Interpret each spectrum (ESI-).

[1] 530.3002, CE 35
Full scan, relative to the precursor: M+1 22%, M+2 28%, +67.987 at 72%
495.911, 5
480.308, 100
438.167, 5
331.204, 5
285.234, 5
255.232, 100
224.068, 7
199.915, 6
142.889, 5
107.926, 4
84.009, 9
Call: Composition C24H50ClNO7P-; not identified further. Retention time: 2.4 min.

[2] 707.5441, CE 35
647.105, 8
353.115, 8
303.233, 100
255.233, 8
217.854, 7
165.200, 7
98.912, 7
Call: Tentative formulas, best first: C42H75O8- (59% of fragment height). The spectrum may be mixed. Retention time: 2.4 min.

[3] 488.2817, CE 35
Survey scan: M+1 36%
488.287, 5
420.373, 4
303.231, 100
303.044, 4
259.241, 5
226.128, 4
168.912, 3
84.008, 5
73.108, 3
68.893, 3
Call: Tentative formulas, best first: C24H42NO9- (66% of fragment height). Retention time: 2.4 min.

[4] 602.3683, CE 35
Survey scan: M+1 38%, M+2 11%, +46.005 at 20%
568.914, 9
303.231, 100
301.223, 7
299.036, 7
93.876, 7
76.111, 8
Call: Tentative formulas, best first: C34H52NO8- (65% of fragment height). Retention time: 2.5 min.

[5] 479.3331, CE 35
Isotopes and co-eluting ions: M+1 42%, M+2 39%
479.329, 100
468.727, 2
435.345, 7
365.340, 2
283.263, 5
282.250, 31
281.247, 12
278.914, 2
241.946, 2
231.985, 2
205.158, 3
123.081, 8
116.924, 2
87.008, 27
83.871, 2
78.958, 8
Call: Precursor loses CO2 to 435.345. Retention time: 2.5 min.

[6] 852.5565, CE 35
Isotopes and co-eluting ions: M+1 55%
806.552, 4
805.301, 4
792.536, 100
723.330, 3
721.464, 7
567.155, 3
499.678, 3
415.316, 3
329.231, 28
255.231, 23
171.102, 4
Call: Tentatively the lipid PC 34:1;O3 (C42H82NO11P, [M+HCOO]-). Confidence 0.54. Retention time: 2.5 min.
Peak assignments: 792.536 = C41H79NO11P- loss of C2H4O2; 329.231 = C18H33O5-; 255.231 = C16H31O2-

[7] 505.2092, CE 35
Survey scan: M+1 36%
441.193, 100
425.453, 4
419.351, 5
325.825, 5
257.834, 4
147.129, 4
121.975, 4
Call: Tentative formulas, best first: C23H39O8P2- (65% of fragment height). Precursor loses CH2O2 + H2O to 441.193. Retention time: 2.5 min.

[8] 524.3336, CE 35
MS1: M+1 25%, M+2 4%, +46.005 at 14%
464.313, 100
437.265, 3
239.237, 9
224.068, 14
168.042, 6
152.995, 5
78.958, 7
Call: C25H51NO8P-; most likely C24H50NO6P as [M+HCOO]-. No structure assigned. Class: Glycerophospholipids. Confidence 0.97. Retention time: 2.5 min.
Peak assignments: 464.313 = C23H47NO6P- loss of C2H4O2; 239.237 = C16H31O-; 224.068 = C7H15NO5P-; 168.042 = C4H11NO4P-; 152.995 = C3H6O5P-; 78.958 = O3P-

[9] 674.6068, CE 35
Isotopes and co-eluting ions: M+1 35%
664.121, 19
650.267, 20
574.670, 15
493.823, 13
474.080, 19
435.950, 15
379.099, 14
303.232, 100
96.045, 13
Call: Tentative formulas, best first: C43H80NO4- (33% of fragment height). Retention time: 2.5 min.

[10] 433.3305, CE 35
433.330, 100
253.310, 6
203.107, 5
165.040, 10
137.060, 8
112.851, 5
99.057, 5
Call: Best ion formula, uncertain: C27H45O4-. A better scan would help confirm this. The spectrum may be mixed. Retention time: 2.6 min.

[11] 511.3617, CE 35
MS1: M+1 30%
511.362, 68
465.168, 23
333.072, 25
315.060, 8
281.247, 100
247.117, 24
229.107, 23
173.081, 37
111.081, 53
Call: Best ion formula, uncertain: C29H51O7-. Retention time: 2.6 min.
Peak assignments: 511.362 = precursor; 281.247 = C18H33O2-; 247.117 = C11H19O6-; 229.107 = C11H17O5-; 173.081 = C8H13O4-; 111.081 = C7H11O-

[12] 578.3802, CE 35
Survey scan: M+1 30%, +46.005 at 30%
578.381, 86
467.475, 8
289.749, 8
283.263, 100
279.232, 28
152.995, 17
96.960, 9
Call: C29H57NO8P-; most likely C29H58NO8P as [M-H]-. No structure assigned. Class: Glycerophospholipids. Confidence 0.72. Retention time: 2.6 min.
Peak assignments: 578.381 = precursor; 283.263 = C18H35O2-; 279.232 = C18H31O2-; 152.995 = C3H6O5P-
Possible structures for C29H58NO8P [M-H]- (probability): CCCCCCCCCCCCCCCCCC(=O)OCC(O)COP(=O)(O)OCCNC(=O)CCCCC: 49%; something else: 51%

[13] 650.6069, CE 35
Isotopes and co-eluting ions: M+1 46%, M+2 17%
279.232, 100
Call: Tentative formulas, best first: C41H80NO4- (48% of fragment height). Retention time: 2.6 min.

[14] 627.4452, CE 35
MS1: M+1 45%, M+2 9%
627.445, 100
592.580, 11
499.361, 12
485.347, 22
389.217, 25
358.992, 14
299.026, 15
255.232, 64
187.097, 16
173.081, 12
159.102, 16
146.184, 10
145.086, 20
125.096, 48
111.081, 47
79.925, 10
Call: Best ion formula, uncertain: C35H63O9-. Retention time: 2.6 min.
Peak assignments: 627.445 = precursor; 499.361 = C28H51O7- loss of C7H12O2; 485.347 = C27H49O7- loss of C8H14O2; 389.217 = C19H33O8-; 255.232 = C16H31O2-; 187.097 = C9H15O4-; 173.081 = C8H13O4-; 159.102 = C8H15O3-; 145.086 = C7H13O3-; 125.096 = C8H13O-; 111.081 = C7H11O-

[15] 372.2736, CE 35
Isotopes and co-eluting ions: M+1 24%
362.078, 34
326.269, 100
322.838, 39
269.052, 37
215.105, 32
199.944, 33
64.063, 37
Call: Composition C20H38NO5-; not identified further. A better scan would help confirm this. Some main peaks are unassigned, so the spectrum may be mixed. Retention time: 2.6 min.

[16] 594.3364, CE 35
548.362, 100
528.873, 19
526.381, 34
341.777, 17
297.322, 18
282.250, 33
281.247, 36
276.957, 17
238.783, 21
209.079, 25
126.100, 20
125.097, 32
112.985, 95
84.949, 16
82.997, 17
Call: Best ion formula, uncertain: C26H54NNaO10P-. This ion alone may not settle the call. The spectrum may be mixed. Retention time: 2.6 min.

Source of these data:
Organism or sample type: Homo sapiens
MS platform: Obitrap ID-X Tribrid
Decomposition stage: Fresh
Material: tibial bone
Time: 2-10 days (fresh, pre-placement)
Method: HILIC, negative ESI, metabolomics
Clinical group: deceased body donor
Title: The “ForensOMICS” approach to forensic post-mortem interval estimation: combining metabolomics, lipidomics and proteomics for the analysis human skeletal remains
